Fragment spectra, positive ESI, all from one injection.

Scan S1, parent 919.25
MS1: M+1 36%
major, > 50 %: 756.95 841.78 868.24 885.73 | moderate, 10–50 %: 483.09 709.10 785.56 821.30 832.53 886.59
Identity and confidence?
Ion formula probably C42H47O23+. A better scan would help confirm this. Retention 1352 s. Energy setting: 35.

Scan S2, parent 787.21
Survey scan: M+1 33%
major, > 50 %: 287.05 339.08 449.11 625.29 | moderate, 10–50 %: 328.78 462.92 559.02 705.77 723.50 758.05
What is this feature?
Ion formula probably C37H39O19+. Retention 1354 s. Energy setting: 35.

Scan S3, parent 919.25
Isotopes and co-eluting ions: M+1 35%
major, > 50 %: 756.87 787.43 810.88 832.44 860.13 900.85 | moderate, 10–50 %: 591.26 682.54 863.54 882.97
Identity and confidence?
Ion formula probably C42H47O23+. A better scan would help confirm this. Retention 1357 s. Energy setting: 35.

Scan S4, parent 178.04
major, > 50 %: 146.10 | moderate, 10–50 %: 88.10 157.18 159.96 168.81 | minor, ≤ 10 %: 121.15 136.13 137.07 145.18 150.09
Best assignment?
Ion formula probably C6H12NOS2+. This ion alone may not settle the call. Retention 1378 s. Energy setting: 35.

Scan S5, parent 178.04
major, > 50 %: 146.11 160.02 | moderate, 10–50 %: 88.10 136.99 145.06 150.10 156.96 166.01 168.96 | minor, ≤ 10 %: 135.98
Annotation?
Ion formula probably C6H12NOS2+. This ion alone may not settle the call. Retention 1380 s. Energy setting: 35.

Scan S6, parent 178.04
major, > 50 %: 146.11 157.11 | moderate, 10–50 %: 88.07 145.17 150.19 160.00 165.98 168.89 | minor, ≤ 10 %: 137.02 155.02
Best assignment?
Ion formula probably C6H12NOS2+. This ion alone may not settle the call. Retention 1382 s. Energy setting: 35.

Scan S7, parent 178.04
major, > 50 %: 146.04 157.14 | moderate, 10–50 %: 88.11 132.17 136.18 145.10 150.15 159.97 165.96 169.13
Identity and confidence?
Ion formula probably C6H12NOS2+. This ion alone may not settle the call. Retention 1383 s. Energy setting: 35.

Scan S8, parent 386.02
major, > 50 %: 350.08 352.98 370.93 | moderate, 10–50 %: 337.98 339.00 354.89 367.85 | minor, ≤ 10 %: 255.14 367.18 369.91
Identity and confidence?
Likely inorganic or metal-containing ion. (p = 0.65). Retention 1384 s. Energy setting: 35.

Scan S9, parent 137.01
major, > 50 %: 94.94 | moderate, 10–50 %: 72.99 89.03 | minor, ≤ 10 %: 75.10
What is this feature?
Likely inorganic or metal-containing ion. (p = 0.65). Retention 1386 s. Energy setting: 35.

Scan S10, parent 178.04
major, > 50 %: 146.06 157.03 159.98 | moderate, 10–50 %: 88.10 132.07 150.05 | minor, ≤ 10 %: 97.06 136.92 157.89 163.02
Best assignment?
Ion formula probably C6H12NOS2+. This ion alone may not settle the call. Retention 1387 s. Energy setting: 35.

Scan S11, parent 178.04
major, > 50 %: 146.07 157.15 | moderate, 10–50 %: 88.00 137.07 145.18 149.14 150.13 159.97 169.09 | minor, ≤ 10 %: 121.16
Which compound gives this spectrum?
Ion formula probably C6H12NOS2+. This ion alone may not settle the call. Retention 1389 s. Energy setting: 35.

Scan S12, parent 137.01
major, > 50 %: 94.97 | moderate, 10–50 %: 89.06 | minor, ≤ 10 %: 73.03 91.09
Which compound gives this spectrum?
Ion formula probably C4H9OS2+. A better scan would help confirm this. Retention 1390 s. Energy setting: 35.

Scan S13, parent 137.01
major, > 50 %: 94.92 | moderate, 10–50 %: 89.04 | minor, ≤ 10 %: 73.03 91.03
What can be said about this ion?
Ion formula probably C4H9OS2+. A better scan would help confirm this. Retention 1392 s. Energy setting: 35.

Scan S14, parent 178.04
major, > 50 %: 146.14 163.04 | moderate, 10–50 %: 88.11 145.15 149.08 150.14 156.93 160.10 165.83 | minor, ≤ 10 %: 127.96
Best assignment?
Ion formula probably C6H12NOS2+. This ion alone may not settle the call. Retention 1393 s. Energy setting: 35.

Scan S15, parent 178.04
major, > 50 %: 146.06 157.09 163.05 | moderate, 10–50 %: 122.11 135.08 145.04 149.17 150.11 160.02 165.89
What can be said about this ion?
Ion formula probably C6H12NOS2+. This ion alone may not settle the call. Retention 1395 s. Energy setting: 35.

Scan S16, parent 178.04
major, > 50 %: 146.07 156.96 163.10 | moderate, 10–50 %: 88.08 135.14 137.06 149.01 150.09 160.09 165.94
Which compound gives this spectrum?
Ion formula probably C6H12NOS2+. This ion alone may not settle the call. Retention 1398 s. Energy setting: 35.

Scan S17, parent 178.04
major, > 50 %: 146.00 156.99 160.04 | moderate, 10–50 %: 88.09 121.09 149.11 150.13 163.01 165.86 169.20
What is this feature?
Ion formula probably C6H12NOS2+. This ion alone may not settle the call. Retention 1400 s. Energy setting: 35.

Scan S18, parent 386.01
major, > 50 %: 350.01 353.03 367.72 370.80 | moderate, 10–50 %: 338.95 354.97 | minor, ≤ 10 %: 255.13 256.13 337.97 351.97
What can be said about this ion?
Likely inorganic or metal-containing ion. (p = 0.65). Retention 1401 s. Energy setting: 35.

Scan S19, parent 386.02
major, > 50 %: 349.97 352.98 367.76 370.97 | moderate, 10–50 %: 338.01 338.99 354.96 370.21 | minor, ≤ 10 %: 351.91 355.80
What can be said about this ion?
Likely inorganic or metal-containing ion. (p = 0.65). Retention 1404 s. Energy setting: 35.

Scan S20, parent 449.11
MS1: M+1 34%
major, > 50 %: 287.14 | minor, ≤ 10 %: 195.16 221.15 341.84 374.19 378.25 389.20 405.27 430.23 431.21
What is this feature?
Ion formula probably C21H21O11+. A better scan would help confirm this. Retention 1406 s. Energy setting: 35.

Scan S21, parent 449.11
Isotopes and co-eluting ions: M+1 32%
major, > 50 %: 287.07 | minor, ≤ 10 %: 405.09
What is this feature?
Ion formula probably C21H21O11+. A better scan would help confirm this. (p = 0.83). Retention 1408 s. Energy setting: 35.

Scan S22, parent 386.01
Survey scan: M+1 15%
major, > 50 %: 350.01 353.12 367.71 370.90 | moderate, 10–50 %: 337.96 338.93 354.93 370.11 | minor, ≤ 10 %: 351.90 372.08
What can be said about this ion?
Likely inorganic or metal-containing ion. (p = 0.65). Retention 1412 s. Energy setting: 35.

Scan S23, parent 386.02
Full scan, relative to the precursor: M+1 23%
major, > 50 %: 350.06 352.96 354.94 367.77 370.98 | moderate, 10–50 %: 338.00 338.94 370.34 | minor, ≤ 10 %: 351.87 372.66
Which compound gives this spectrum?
Likely inorganic or metal-containing ion. (p = 0.65). Retention 1413 s. Energy setting: 35.

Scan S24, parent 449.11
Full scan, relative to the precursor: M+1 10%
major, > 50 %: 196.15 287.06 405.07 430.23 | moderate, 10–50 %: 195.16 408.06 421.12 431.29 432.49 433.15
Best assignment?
Ion formula probably C21H21O11+. Retention 1413 s. Energy setting: 35.

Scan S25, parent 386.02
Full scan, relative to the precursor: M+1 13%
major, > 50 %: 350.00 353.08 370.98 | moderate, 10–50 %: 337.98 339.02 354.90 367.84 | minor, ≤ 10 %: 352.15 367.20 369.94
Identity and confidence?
Likely inorganic or metal-containing ion. A better scan would help confirm this. (p = 0.78). Retention 1415 s. Energy setting: 35.

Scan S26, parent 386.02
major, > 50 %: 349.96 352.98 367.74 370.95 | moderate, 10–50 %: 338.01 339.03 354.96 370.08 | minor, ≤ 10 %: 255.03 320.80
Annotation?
Likely inorganic or metal-containing ion. (p = 0.65). Retention 1418 s. Energy setting: 35.

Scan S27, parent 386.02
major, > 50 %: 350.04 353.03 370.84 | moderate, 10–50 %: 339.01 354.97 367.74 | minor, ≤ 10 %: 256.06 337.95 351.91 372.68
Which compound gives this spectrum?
Likely inorganic or metal-containing ion. A better scan would help confirm this. (p = 0.78). Retention 1421 s. Energy setting: 35.

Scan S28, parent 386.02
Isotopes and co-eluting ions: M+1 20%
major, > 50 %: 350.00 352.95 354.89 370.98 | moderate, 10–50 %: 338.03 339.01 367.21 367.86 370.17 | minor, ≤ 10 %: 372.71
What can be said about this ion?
Likely inorganic or metal-containing ion. A better scan would help confirm this. (p = 0.78). Retention 1423 s. Energy setting: 35.

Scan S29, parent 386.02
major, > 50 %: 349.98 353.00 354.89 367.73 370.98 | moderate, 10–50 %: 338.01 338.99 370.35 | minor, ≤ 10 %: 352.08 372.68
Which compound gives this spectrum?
Likely inorganic or metal-containing ion. (p = 0.65). Retention 1426 s. Energy setting: 35.

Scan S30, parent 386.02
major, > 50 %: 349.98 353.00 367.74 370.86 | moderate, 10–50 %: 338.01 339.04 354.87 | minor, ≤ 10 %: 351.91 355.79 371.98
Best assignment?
Likely inorganic or metal-containing ion. (p = 0.65). Retention 1447 s. Energy setting: 35.

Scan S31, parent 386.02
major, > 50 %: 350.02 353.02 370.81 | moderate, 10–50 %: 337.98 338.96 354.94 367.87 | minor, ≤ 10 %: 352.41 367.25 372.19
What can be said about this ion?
Likely inorganic or metal-containing ion. A better scan would help confirm this. (p = 0.78). Retention 1449 s. Energy setting: 35.

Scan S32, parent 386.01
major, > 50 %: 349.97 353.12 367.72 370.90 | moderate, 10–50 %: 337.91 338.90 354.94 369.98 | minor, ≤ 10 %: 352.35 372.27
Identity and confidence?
Likely inorganic or metal-containing ion. (p = 0.65). Retention 1451 s. Energy setting: 35.

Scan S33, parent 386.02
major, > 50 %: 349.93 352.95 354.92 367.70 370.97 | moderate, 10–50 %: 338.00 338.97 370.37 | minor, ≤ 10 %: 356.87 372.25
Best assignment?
Likely inorganic or metal-containing ion. (p = 0.65). Retention 1458 s. Energy setting: 35.

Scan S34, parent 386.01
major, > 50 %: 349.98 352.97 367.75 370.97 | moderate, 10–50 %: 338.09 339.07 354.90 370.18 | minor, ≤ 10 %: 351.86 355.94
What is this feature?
Likely inorganic or metal-containing ion. (p = 0.80). Retention 1460 s. Energy setting: 35.

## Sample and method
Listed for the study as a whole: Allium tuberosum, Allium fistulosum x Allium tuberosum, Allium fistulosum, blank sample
Instrument: LTQ-FT (Thermo Fisher Scientific)
This injection: tissue: leaf; cultivar: Nakamidori; organism: Allium fistulosum x Allium tuberosum
Study: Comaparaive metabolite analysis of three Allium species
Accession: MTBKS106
